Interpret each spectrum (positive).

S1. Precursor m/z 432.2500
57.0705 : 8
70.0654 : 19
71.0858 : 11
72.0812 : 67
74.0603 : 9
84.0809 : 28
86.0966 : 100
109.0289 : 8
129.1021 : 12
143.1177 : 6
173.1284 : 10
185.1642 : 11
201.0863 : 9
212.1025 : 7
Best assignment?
Fragments with one fitting formula: 86.0966 C5H12N+, 84.0809 C5H10N+, 74.0603 C3H8NO+, 72.0812 C4H10N+, 71.0858 C5H11+, 70.0654 C4H8N+, 57.0705 C4H9+. Often a marker: 86.0966 (leucine or isoleucine immonium), 84.0809 (lysine or pipecolate immonium), 70.0654 (proline immonium); isomers are possible. Formula candidates: C23H34N3O5+, score 0.24. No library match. Observed at 82 s.

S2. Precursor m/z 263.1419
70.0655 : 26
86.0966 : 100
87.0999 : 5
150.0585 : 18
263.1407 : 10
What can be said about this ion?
Likely formula C11H22N2O3S ([M+H]+, ion C11H23N2O3S+). Observed at 82 s.
Structure candidates for C11H22N2O3S [M+H]+, most likely first: 17% Leu-met, CSCCC(NC(=O)C(N)CC(C)C)C(=O)O; 7% H-Ile-Met-OH, CCC(C)C(N)C(=O)NC(CCSC)C(=O)O; 76% something else
Assigned peaks: 263.1407: C11H23N2O3S+ precursor; 150.0585: C5H12NO2S+; 86.0966: C5H12N+; 70.0655: C4H8N+

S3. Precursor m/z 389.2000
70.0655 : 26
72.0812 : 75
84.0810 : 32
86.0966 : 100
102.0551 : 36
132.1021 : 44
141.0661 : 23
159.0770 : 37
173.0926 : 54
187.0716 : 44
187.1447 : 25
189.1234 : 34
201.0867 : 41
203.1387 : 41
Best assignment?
Fragments with one fitting formula: 102.0551 C4H8NO2+, 86.0966 C5H12N+, 84.0810 C5H10N+, 72.0812 C4H10N+, 70.0655 C4H8N+. Often a marker: 86.0966 (leucine or isoleucine immonium), 84.0810 (lysine or pipecolate immonium), 70.0655 (proline immonium); isomers are possible. Formula candidates: C16H29N4O7+, score 0.10. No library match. Observed at 83 s.

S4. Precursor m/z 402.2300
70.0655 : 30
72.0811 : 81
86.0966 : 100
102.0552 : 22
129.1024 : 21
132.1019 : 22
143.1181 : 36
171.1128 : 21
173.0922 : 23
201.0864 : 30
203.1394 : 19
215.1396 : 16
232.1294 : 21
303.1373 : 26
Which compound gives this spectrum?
Fragments with one fitting formula: 102.0552 C4H8NO2+, 86.0966 C5H12N+, 72.0811 C4H10N+, 70.0655 C4H8N+. Often a marker: 86.0966 (leucine or isoleucine immonium), 70.0655 (proline immonium); isomers are possible. No confident formula. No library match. Observed at 83 s.

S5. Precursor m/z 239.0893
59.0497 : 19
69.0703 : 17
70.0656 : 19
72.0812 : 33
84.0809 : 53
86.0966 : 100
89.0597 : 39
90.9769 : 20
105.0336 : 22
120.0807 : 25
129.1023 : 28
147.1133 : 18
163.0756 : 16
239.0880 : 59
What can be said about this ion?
Fragments with one fitting formula: 120.0807 C8H10N+, 89.0597 C4H9O2+, 86.0966 C5H12N+, 84.0809 C5H10N+, 72.0812 C4H10N+, 70.0656 C4H8N+, 69.0703 C5H9+, 59.0497 C3H7O+. Often a marker: 120.0807 (phenylalanine immonium), 89.0597 (polyethylene glycol unit), 86.0966 (leucine or isoleucine immonium); isomers are possible. No confident formula. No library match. Observed at 84 s.

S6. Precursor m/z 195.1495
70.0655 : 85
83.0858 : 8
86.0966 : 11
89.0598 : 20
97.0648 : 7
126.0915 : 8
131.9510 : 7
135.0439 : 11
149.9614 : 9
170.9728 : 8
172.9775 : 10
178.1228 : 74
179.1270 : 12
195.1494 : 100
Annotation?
Likely formula C11H15NO ([M+NH4]+, ion C11H19N2O+). This scan alone may not settle the call. Observed at 85 s.
Assigned peaks: 195.1494: C11H19N2O+ precursor; 178.1228: C11H16NO+ loss of NH3; 126.0915: C7H12NO+ loss of C4H7N; 97.0648: C6H9O+ loss of C5H10N2; 86.0966: C5H12N+; 83.0858: C6H11+; 70.0655: C4H8N+

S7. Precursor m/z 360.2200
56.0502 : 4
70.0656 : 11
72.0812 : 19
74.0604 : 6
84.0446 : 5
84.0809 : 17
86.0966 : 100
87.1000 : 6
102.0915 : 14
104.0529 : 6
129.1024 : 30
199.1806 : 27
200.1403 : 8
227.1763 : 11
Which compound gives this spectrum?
Fragments with one fitting formula: 86.0966 C5H12N+, 84.0809 C5H10N+, 84.0446 C4H6NO+, 74.0604 C3H8NO+, 72.0812 C4H10N+, 70.0656 C4H8N+. Often a marker: 86.0966 (leucine or isoleucine immonium), 84.0809 (lysine or pipecolate immonium); isomers are possible. No confident formula. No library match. Observed at 85 s.

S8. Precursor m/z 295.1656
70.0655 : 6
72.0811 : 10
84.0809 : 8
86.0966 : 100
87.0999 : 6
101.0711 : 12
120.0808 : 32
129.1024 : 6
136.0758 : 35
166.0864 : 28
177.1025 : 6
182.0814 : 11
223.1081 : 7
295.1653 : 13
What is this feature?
[M+H]+ of C15H22N2O4; probably H-Tyr-Leu-OH, CC(C)CC(NC(=O)C(N)Cc1ccc(O)cc1)C(=O)O or a near isomer. Class: Carboxylic acids and derivatives. Observed at 85 s.
Assigned peaks: 295.1653: C15H23N2O4+ precursor; 223.1081: C11H15N2O3+ loss of C4H8O; 182.0814: C9H12NO3+; 177.1025: C10H13N2O+; 166.0864: C9H12NO2+; 136.0758: C8H10NO+; 129.1024: C6H13N2O+; 120.0808: C8H10N+; 101.0711: C4H9N2O+; 86.0966: C5H12N+; 84.0809: C5H10N+; 72.0811: C4H10N+; 70.0655: C4H8N+

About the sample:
Organism: Rattus norvegicus
MS platform: Q Exactive
Material: feces
Study: ONR RatStudy
Keywords: Sleep Deprivation
